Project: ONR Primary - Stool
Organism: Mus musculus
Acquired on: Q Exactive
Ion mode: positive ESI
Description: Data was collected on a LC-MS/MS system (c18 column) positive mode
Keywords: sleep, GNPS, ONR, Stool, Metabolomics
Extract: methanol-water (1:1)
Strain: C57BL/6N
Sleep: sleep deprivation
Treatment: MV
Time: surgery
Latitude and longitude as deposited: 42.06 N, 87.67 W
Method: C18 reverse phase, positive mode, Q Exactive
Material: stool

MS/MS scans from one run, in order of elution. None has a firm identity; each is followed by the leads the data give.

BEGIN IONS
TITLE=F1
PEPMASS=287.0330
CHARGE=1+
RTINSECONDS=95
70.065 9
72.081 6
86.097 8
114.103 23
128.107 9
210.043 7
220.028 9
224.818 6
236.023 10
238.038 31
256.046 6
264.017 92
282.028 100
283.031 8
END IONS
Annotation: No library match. No confident formula. By mass alone: 86.097 C5H12N+, 72.081 C4H10N+, 70.065 C4H8N+.

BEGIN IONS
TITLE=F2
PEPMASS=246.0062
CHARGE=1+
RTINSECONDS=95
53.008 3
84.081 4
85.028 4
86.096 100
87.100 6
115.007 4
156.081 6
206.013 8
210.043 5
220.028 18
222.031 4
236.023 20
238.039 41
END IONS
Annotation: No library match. No confident formula.

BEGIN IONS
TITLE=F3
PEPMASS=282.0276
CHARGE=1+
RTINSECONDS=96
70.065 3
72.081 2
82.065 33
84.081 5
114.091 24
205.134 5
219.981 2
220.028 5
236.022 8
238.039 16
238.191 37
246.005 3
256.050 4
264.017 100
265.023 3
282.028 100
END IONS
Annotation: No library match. No confident formula. Neutral losses: H2O to 264.017, CO2 to 238.039. By mass alone: 114.091 C6H12NO+, 82.065 C5H8N+.

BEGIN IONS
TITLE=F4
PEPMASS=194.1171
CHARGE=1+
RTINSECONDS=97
58.066 19 C3H8N+
107.049 4 C7H7O+ (C4H9NO lost)
135.044 65 C8H7O2+ (C3H9N lost)
194.117 100 C11H16NO2+ (precursor)
END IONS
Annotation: Likely formula C11H16NO2 ([M]+, ion C11H16NO2+). Confidence 0.88.
Structure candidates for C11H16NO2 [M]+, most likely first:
- (4-carboxyphenyl)methyl-trimethylazanium, C[N+](C)(C)Cc1ccc(C(=O)O)cc1 0.50
- (3-carboxyphenyl)methyl-trimethylazanium, C[N+](C)(C)Cc1cccc(C(=O)O)c1 0.06
- other 0.44

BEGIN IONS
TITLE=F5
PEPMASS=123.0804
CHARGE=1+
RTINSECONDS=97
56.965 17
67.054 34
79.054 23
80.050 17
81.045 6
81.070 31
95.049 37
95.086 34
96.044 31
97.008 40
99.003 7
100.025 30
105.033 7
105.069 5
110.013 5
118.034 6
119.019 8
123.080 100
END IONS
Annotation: Ion formula C8H11O+; adduct and structure open.

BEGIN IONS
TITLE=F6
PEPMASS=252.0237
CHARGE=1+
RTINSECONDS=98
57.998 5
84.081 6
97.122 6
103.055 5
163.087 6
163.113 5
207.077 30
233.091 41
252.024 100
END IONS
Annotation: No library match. No confident formula.

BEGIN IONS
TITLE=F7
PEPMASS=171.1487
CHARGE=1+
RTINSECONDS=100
53.913 2
55.055 4 C4H7+
72.045 57 C3H6NO+ (C6H13N lost)
83.085 15 C6H11+ (C3H8N2O lost)
89.071 88 C3H9N2O+ (C6H10 lost)
89.940 6
107.950 5
125.961 5
130.008 5
130.957 3
130.966 21
137.000 3
140.146 3
141.971 3
144.044 5
148.977 41
153.948 4
171.149 100 C9H19N2O+ (precursor)
END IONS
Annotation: Tentatively 3-Cyclohexyl-1,1-dimethylurea, CN(C)C(=O)NC1CCCCC1 (C9H18N2O, [M+H]+). Confidence 0.59.
Structure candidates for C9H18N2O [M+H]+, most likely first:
- 3-Cyclohexyl-1,1-dimethylurea, CN(C)C(=O)NC1CCCCC1 0.59
- other 0.41

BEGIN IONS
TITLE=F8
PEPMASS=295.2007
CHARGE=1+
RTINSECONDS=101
84.081 3
102.092 3
107.049 21 C7H7O+
120.081 2
134.029 2
139.011 2
149.060 5 C9H9O2+
196.134 11 C11H18NO2+ (C5H9NO lost)
206.117 100 C12H16NO2+ (C4H11NO lost)
207.121 8
278.174 38 C16H24NO3+ (NH3 lost)
295.200 46 C16H27N2O3+ (precursor)
END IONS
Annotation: Ion formula C16H27N2O3+; adduct and structure open. This scan alone may not settle the call. Confidence 0.94.

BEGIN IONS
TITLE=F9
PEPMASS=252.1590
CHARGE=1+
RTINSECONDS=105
84.080 1 C5H10N+
96.997 1
116.962 1
190.123 10 C12H16NO+ (C2H6O2 lost)
233.093 2
233.930 1
252.159 100 C14H22NO3+ (precursor)
END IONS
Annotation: Tentative composition C14H22NO3+. Confidence 0.71.

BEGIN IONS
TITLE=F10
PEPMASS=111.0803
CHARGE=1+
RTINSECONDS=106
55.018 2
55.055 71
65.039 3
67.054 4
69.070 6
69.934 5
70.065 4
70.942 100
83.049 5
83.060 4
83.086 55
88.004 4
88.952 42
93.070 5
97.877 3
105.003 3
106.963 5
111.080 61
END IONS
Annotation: Ion formula C7H11O+; adduct and structure open.

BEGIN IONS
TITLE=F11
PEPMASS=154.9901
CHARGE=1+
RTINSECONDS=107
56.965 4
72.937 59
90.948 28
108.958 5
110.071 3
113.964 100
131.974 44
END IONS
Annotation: Likely inorganic or metal-containing ion. Confidence 0.80.

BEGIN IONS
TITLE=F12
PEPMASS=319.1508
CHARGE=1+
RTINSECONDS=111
105.033 2
140.838 2
157.175 2
158.045 3
231.077 11 C12H11N2O3+ (C2H8N4 lost)
233.139 3
259.118 20 C13H15N4O2+ (CH4N2O lost)
277.129 100 C13H17N4O3+ (CH2N2 lost)
278.133 4
284.114 3
302.124 56 C14H16N5O3+ (NH3 lost)
303.128 3
319.151 69 C14H19N6O3+ (precursor)
END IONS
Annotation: Tentative composition C14H19N6O3+. Confidence 0.77.

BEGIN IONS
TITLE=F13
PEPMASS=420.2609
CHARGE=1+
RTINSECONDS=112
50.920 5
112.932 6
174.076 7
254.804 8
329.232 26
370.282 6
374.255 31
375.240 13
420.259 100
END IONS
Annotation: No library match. No confident formula. Neutral losses: CH3NO to 375.240, CH2O2 to 374.255.

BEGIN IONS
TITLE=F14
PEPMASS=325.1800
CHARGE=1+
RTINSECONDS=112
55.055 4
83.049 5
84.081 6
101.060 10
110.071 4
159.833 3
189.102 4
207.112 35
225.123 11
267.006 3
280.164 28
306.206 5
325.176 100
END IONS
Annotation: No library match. No confident formula. By mass alone: 110.071 C5H8N3+, 101.060 C5H9O2+, 84.081 C5H10N+, 83.049 C5H7O+, 55.055 C4H7+.

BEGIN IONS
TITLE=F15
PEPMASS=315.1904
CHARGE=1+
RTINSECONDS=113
70.066 9 C4H8N+
84.081 8 C5H10N+
86.097 10 C5H12N+
112.111 7 C7H14N+
127.963 6
138.908 7
219.149 9 C13H19N2O+ (C2H8O4 lost)
223.952 6
297.182 13
302.357 7
315.192 100 C15H27N2O5+ (precursor)
END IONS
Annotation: Ion formula C15H27N2O5+; adduct and structure open. This scan alone may not settle the call. Confidence 0.96.

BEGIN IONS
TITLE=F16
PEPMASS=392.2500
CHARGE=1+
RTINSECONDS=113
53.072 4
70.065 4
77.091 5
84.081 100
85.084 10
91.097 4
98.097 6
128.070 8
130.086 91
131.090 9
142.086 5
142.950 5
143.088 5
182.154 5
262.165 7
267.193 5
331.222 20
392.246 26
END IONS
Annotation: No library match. No confident formula. By mass alone: 130.086 C6H12NO2+, 128.070 C6H10NO2+, 98.097 C6H12N+, 84.081 C5H10N+.

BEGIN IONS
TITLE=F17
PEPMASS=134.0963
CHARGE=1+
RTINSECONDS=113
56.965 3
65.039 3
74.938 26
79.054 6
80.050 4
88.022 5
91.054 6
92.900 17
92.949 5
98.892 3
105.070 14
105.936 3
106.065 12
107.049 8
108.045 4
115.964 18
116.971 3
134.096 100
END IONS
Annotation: Ion formula C9H12N+; adduct and structure open. May be an in-source fragment.

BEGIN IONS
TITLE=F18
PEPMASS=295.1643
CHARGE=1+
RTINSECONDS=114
51.940 5
81.080 6
84.081 37 C5H10N+
86.096 10 C5H12N+
107.049 9 C7H7O+
120.044 14 C7H6NO+
128.140 6
132.101 7
136.076 100 C8H10NO+
142.041 8
159.975 7
166.123 9 C10H16NO+
206.117 87 C12H16NO2+ (C3H7NO2 lost)
278.175 31
295.164 50 C15H23N2O4+ (precursor)
END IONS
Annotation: Likely formula C15H22N2O4 ([M+H]+, ion C15H23N2O4+). This scan alone may not settle the call. Confidence 0.71.
Structure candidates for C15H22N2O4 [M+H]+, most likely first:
- methyl 4-amino-N-(tert-butoxycarbonyl)phenylalaninate, COC(=O)C(Cc1ccc(N)cc1)NC(=O)OC(C)(C)C 0.17
- other 0.83

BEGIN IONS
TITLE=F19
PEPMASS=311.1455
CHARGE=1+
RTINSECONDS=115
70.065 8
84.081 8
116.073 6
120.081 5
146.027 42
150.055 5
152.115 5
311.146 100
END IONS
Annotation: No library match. No confident formula. By mass alone: 84.081 C5H10N+, 70.065 C4H8N+.

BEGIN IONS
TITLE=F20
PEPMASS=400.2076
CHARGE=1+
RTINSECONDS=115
70.066 8 C4H8N+
84.081 6 C5H10N+
95.061 6 C5H7N2+
110.071 38 C5H8N3+
156.077 16 C6H10N3O2+
158.855 4
354.201 28 C17H28N3O5+ (CH2O2 lost)
400.206 100 C18H30N3O7+ (precursor)
END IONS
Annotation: Tentative composition C18H30N3O7+. Another ion of the same compound would help confirm this. Confidence 0.64.

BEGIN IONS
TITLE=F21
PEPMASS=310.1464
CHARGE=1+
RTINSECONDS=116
70.065 4 C4H8N+
84.081 1
100.022 13 C4H6NS+
105.001 4 C3H5O2S+
146.027 64 C5H8NO2S+
310.146 100 C16H24NO3S+ (precursor)
END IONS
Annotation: Tentative composition C16H24NO3S+. This scan alone may not settle the call. Confidence 0.80.
Structure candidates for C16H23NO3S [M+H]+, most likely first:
- CCC(C)(C)c1ccc(OCC2NC(C(=O)O)CS2)cc1 0.25
- Cc1ccc(C(C)(C)C)c(OCC2NC(C(=O)O)CS2)c1 0.04
- other 0.71

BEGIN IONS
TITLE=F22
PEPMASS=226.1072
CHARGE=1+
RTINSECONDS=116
55.055 5 C4H7+
57.084 4
69.070 4 C5H9+
73.065 4 C4H9O+
73.876 4
86.096 5 C5H12N+
101.060 8 C5H9O2+
112.039 53 C5H6NO2+
126.055 42 C6H8NO2+
134.046 5 C4H8NO4+ (C7H8 lost)
180.103 5
218.118 5
226.108 100 C11H16NO4+ (precursor)
END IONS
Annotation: Tentative composition C11H16NO4+. This scan alone may not settle the call. Confidence 0.78.

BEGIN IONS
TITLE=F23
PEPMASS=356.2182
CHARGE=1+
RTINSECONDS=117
70.066 2 C4H8N+
84.081 3 C5H10N+
90.019 3 C2H4NO3+
95.060 9 C5H7N2+
109.114 2
110.071 41 C5H8N3+
128.981 2 C4HO5+
156.077 17 C6H10N3O2+
274.338 3
310.214 14
356.218 100 C17H30N3O5+ (precursor)
END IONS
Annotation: Likely formula C17H29N3O5 ([M+H]+, ion C17H30N3O5+). Class: Carboxylic acids and derivatives. Confidence 0.85.

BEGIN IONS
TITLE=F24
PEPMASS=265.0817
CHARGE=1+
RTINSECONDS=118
55.055 7 C4H7+
72.081 100
84.081 4
95.942 3
100.076 4
120.081 11 C8H10N+
122.071 23
144.048 6
145.029 4
166.086 17 C9H12NO2+ (C3HNO3 lost)
177.053 24
177.066 15 C9H9N2O2+ (C3H4O3 lost)
219.077 5 C11H11N2O3+ (CH2O2 lost)
221.056 50 C10H9N2O4+ (C2H4O lost)
247.071 88 C12H11N2O4+ (H2O lost)
248.128 6
257.831 3
265.082 58 C12H13N2O5+ (precursor)
END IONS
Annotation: Tentative composition C12H13N2O5+. Confidence 0.64.

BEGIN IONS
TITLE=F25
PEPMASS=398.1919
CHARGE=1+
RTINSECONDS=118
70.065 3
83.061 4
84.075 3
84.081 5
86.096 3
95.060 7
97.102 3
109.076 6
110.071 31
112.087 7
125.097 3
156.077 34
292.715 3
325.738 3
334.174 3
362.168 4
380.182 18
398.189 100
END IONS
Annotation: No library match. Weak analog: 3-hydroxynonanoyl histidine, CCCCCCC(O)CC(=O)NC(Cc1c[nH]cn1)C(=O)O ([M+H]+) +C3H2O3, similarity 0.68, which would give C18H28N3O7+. Candidate ion formulas, none certain: C18H28N3O7+ 0.86. The first would be C18H27N3O7 as [M+H]+. If C18H28N3O7+: fragments: 380.182 C18H26N3O6+, 156.077 C6H10N3O2+, 125.097 C8H13O+, 112.087 C5H10N3+, 110.071 C5H8N3+, 109.076 C6H9N2+, 97.102 C7H13+, 95.060 C5H7N2+, 86.096 C5H12N+, 84.081 C5H10N+, 83.061 C4H7N2+, 70.065 C4H8N+. Neutral losses: H2O to 380.182.
